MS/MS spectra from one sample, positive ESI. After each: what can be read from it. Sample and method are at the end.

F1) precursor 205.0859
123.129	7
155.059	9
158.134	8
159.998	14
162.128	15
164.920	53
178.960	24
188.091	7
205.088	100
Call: Reads as inorganic or metal-containing ion. This scan alone may not settle the call. Confidence 0.78. Observed at 8.3 min.

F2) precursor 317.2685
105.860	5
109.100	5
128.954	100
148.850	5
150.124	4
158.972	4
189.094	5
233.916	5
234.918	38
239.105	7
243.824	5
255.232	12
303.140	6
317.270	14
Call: The ion is C18H37O4+. This scan alone may not settle the call. Observed at 8.6 min.

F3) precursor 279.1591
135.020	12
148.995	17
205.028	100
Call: The ion is C16H23O4+. This scan alone may not settle the call. Some main peaks are unassigned, so the spectrum may be mixed. Observed at 8.8 min.

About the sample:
Organism or sample type: Homo sapiens
Acquired on: LTQ Orbitrap Velos
Run details: time: 24 h post infection; treatment: Zika virus infection; strain: Huh7 cell line; method: positive ion mode lipidomics, LC-MS/MS; material: cultured cells (lipid extract)
Study: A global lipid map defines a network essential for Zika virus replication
Tags: lipidomics, Zika virus
